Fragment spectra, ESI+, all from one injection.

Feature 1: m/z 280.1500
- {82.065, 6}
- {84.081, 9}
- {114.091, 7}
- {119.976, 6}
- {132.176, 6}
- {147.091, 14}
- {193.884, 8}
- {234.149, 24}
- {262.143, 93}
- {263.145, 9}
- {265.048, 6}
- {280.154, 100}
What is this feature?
By mass alone: 84.081 C5H10N+, 82.065 C5H8N+. It comes off at 2.2 min.

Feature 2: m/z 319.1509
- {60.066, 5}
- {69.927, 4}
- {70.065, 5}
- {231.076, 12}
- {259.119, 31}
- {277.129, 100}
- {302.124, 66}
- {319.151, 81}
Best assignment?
Best ion formula, uncertain: C14H19N6O3+. (p = 0.77). It comes off at 1.9 min.
Peak assignments: 70.065 C4H8N+; 231.076 C12H11N2O3+; 259.119 C13H15N4O2+; 277.129 C13H17N4O3+; 302.124 C14H16N5O3+; 319.151 C14H19N6O3+ (precursor)

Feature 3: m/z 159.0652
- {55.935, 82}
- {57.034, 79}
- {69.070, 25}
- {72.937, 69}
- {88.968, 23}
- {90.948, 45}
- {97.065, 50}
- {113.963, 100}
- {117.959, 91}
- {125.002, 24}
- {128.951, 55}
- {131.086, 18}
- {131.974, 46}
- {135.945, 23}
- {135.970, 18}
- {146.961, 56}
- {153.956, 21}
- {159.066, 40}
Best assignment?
Best ion formula, uncertain: C7H11O4+. This scan alone may not settle the call. Some main peaks are unassigned, so the spectrum may be mixed. It comes off at 2.1 min.

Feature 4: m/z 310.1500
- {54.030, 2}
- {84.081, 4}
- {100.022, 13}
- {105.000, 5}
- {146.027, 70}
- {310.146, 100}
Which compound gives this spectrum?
By mass alone: 84.081 C5H10N+. Tentative formulas, best first: C13H28NO3S2+ (score 0.16, explains 91%). It comes off at 1.9 min.

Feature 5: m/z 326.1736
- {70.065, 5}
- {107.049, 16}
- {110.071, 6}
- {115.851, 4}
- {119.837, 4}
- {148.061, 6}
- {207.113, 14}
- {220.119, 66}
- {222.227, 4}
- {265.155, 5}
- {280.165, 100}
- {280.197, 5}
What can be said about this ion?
By mass alone: 110.071 C5H8N3+, 107.049 C7H7O+. It comes off at 1.9 min.

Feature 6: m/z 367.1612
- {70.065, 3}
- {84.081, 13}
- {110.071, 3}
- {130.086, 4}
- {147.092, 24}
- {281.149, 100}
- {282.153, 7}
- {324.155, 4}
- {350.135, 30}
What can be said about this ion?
Best ion formula, uncertain: C16H23N4O6+. This scan alone may not settle the call. (p = 0.79). It comes off at 2.2 min.
Peak assignments: 84.081 C5H10N+; 147.092 C9H11N2+; 281.149 C14H21N2O4+; 350.135 C16H20N3O6+

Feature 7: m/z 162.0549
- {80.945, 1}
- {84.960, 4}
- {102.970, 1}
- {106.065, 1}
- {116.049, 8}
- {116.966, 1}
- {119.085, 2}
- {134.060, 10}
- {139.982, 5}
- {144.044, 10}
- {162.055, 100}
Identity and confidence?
C9H8NO2+; most likely C9H7NO2 as [M+H]+. No structure assigned. (p = 0.86). It comes off at 2.0 min.
Peak assignments: 106.065 C7H8N+; 116.049 C8H6N+; 134.060 C8H8NO+; 144.044 C9H6NO+; 162.055 C9H8NO2+ (precursor)

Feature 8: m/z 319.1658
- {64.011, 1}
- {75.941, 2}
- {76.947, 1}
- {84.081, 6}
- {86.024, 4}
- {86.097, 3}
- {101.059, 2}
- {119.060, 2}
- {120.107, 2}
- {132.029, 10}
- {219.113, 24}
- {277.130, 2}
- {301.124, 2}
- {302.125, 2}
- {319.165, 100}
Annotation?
Best ion formula, uncertain: C17H23N2O4+. (p = 0.67). It comes off at 2.2 min.
Peak assignments: 84.081 C5H10N+; 86.024 C3H4NO2+; 86.097 C5H12N+; 101.059 C5H9O2+; 119.060 C7H7N2+; 132.029 C4H6NO4+; 219.113 C12H15N2O2+; 319.165 C17H23N2O4+ (precursor)

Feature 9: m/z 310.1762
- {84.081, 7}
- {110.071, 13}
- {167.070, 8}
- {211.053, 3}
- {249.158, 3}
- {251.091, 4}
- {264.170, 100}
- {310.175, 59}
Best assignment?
C15H24N3O4+; most likely C15H23N3O4 as [M+H]+. No structure assigned. (p = 0.73). It comes off at 2.2 min.
Peak assignments: 84.081 C5H10N+; 110.071 C5H8N3+; 167.070 C9H11O3+; 264.170 C14H22N3O2+; 310.175 C15H24N3O4+ (precursor)
Chance of each structure for C15H23N3O4 [M+H]+: CC(=O)CCCCCCC(=O)NC(Cc1cnc[nH]1)C(=O)O (in silico) (7%); CCCCCCCC(=O)C(=O)NC(Cc1cnc[nH]1)C(=O)O (in silico) (5%); O=CCCCCCCCC(=O)NC(Cc1cnc[nH]1)C(=O)O (in silico) (5%); other (83%)

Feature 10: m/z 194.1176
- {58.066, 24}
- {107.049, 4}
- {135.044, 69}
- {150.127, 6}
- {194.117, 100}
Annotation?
Tentatively (4-carboxyphenyl)methyl-trimethylazanium, C[N+](C)(C)Cc1ccc(C(=O)O)cc1 or a related isomer (C11H16NO2, [M]+). (p = 0.52). It comes off at 2.1 min.
Peak assignments: 58.066 C3H8N+; 107.049 C7H7O+; 135.044 C8H7O2+; 150.127 C10H16N+; 194.117 C11H16NO2+ (precursor)
Chance of each structure for C11H16NO2 [M]+: (4-carboxyphenyl)methyl-trimethylazanium, C[N+](C)(C)Cc1ccc(C(=O)O)cc1 (50%); (3-carboxyphenyl)methyl-trimethylazanium, C[N+](C)(C)Cc1cccc(C(=O)O)c1 (6%); other (44%)

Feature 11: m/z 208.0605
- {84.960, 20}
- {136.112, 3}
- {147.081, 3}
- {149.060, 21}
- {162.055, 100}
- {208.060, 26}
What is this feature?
C10H10NO4+; most likely C10H9NO4 as [M+H]+. No structure assigned. (p = 0.89). It comes off at 2.2 min.
Peak assignments: 149.060 C9H9O2+; 162.055 C9H8NO2+; 208.060 C10H10NO4+ (precursor)

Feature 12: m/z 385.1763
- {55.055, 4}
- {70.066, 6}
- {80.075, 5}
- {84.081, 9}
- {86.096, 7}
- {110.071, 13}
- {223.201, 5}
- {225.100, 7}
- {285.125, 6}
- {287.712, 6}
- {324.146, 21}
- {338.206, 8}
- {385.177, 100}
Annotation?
Best ion formula, uncertain: C21H25N2O5+. This scan alone may not settle the call. (p = 0.66). It comes off at 2.2 min.
Peak assignments: 55.055 C4H7+; 70.066 C4H8N+; 84.081 C5H10N+; 86.096 C5H12N+; 225.100 C11H15NO4+•; 324.146 C19H20N2O3+•; 385.177 C21H25N2O5+ (precursor)

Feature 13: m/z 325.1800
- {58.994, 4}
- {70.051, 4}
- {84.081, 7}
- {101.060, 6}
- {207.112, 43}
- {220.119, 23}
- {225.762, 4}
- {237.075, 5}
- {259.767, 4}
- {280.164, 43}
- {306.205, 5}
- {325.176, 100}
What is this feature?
By mass alone: 101.060 C5H9O2+, 84.081 C5H10N+. Often a marker: 84.081 (lysine or pipecolate immonium); isomers are possible. It comes off at 1.9 min.

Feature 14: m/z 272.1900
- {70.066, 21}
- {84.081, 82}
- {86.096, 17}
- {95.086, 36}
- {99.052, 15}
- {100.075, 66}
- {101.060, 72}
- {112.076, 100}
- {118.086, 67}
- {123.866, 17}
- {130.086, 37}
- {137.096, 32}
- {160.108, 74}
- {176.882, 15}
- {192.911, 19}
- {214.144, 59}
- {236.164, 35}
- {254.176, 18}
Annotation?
By mass alone: 95.086 C7H11+, 86.096 C5H12N+, 84.081 C5H10N+, 70.066 C4H8N+. Often a marker: 86.096 (leucine or isoleucine immonium), 84.081 (lysine or pipecolate immonium), 70.066 (proline immonium); isomers are possible. It comes off at 2.2 min.

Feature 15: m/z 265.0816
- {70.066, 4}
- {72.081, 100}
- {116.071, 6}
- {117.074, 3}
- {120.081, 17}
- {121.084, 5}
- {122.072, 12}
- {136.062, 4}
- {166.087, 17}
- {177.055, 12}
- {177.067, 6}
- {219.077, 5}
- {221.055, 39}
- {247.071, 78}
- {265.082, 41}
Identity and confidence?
C12H13N2O5+; most likely C12H12N2O5 as [M+H]+. No structure assigned. (p = 0.75). It comes off at 2.0 min.
Peak assignments: 70.066 C4H8N+; 120.081 C8H10N+; 122.072 C8H10O+•; 166.087 C9H12NO2+; 177.055 C10H9O3+; 219.077 C11H11N2O3+; 221.055 C10H9N2O4+; 247.071 C12H11N2O4+; 265.082 C12H13N2O5+ (precursor)
Chance of each structure for C12H12N2O5 [M+H]+: temodox, Cc1c(C(=O)OCCO)[n+]([O-])c2ccccc2[n+]1[O-] (34%); CC(O)n1cc(C(=O)O)c(=O)c2ccc(CO)nc21 (in silico) (3%); other (63%)

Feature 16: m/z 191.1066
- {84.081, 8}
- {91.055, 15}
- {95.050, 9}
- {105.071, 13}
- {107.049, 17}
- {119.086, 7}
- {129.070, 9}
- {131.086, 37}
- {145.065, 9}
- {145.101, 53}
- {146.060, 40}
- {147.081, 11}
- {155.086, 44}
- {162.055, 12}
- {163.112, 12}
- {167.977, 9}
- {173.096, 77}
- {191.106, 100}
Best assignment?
Mass differences fit H2O to 173.096, 2 H2O to 155.086, CH2O2 to 145.101, C2H4O2 to 131.086. By mass alone: 163.112 C11H15O+, 145.101 C11H13+, 129.070 C10H9+, 119.086 C9H11+, 107.049 C7H7O+, 105.071 C8H9+, 95.050 C6H7O+, 91.055 C7H7+, 84.081 C5H10N+. Often a marker: 91.055 (benzyl or tropylium); isomers are possible. It comes off at 2.2 min.

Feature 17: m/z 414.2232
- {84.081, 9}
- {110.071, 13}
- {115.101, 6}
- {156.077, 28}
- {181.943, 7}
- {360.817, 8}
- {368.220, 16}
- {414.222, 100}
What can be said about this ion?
C19H32N3O7+; most likely C19H31N3O7 as [M+H]+. No structure assigned. Class: Carboxylic acids and derivatives. (p = 0.81). It comes off at 2.1 min.
Peak assignments: 84.081 C5H10N+; 110.071 C5H8N3+; 156.077 C6H10N3O2+; 414.222 C19H32N3O7+ (precursor)

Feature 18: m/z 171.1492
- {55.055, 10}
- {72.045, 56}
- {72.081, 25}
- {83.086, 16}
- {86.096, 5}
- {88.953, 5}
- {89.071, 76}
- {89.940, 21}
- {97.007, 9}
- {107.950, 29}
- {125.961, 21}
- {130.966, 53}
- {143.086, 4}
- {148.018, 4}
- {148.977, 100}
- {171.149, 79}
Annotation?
Best ion formula, uncertain: C9H19N2O+. It comes off at 2.2 min.

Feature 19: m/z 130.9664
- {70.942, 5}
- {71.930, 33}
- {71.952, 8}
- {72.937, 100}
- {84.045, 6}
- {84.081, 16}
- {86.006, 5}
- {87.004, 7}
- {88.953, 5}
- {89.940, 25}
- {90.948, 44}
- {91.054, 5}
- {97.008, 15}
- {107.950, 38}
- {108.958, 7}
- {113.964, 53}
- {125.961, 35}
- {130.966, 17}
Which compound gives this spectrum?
Likely inorganic or metal-containing ion. (p = 0.80). It comes off at 2.1 min.

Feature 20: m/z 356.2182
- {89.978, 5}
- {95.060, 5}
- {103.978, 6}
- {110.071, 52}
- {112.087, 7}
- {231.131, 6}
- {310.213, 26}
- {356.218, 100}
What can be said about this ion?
C17H30N3O5+; most likely C17H29N3O5 as [M+H]+. No structure assigned. Class: Carboxylic acids and derivatives. This scan alone may not settle the call. (p = 0.76). It comes off at 2.0 min.
Peak assignments: 95.060 C5H7N2+; 110.071 C5H8N3+; 112.087 C5H10N3+; 310.213 C16H28N3O3+; 356.218 C17H30N3O5+ (precursor)

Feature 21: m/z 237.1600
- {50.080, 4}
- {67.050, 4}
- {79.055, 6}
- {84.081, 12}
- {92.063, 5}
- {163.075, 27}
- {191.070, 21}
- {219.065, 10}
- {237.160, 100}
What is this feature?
Best ion formula, uncertain: C13H21N2O2+. This scan alone may not settle the call. (p = 0.82). It comes off at 2.1 min.
Peak assignments: 79.055 C6H7+; 84.081 C5H10N+; 163.075 C10H11O2+; 237.160 C13H21N2O2+ (precursor)

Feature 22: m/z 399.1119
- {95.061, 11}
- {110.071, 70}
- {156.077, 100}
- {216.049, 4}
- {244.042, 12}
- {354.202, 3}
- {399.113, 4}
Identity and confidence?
By mass alone: 156.077 C6H10N3O2+, 110.071 C5H8N3+, 95.061 C5H7N2+. Often a marker: 110.071 (histidine immonium); isomers are possible. It comes off at 2.1 min.

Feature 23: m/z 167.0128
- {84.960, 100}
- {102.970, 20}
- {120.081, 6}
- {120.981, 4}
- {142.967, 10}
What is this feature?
Likely inorganic or metal-containing ion. (p = 0.80). It comes off at 2.0 min.

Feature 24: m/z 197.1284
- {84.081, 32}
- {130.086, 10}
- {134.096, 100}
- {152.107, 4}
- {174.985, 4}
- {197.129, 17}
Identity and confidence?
[M+H]+ of C10H16N2O2, probably alpha-Amino-1H-pyrrole-1-hexanoic acid, NC(CCCCn1cccc1)C(=O)O. Class: Carboxylic acids and derivatives. (p = 0.72). It comes off at 1.9 min.
Peak assignments: 84.081 C5H10N+; 130.086 C6H12NO2+; 134.096 C9H12N+; 197.129 C10H17N2O2+ (precursor)
Chance of each structure for C10H16N2O2 [M+H]+: alpha-Amino-1H-pyrrole-1-hexanoic acid, NC(CCCCn1cccc1)C(=O)O (72%); other (28%)

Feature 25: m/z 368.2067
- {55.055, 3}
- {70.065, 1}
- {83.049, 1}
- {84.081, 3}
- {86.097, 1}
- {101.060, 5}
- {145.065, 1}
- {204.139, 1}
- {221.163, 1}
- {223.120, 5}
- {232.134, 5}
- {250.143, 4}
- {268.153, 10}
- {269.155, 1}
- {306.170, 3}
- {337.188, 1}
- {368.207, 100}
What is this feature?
Tentative formulas, best first: C19H30NO6+ (score 0.81, explains 88%). Assuming C19H30NO6+: fragments: 306.170 C17H24NO4+, 268.153 C14H22NO4+, 250.143 C14H20NO3+, 232.134 C14H18NO2+, 145.065 C10H9O+, 101.060 C5H9O2+, 86.097 C5H12N+, 84.081 C5H10N+, 83.049 C5H7O+, 70.065 C4H8N+, 55.055 C4H7+. It comes off at 2.2 min.

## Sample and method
Organism or sample type: Mus musculus
Acquired on: Q Exactive
Sample: method: C18 reverse phase, positive mode, Q Exactive; material: stool; strain: C57BL/6N; time: post stress; treatment: MV; sleep: sleep deprivation; extract: methanol-water (1:1); latitude and longitude as deposited: 42.06 N, 87.67 W
Title: ONR Primary - Stool
Tags: sleep, GNPS, ONR, Stool, Metabolomics
Repository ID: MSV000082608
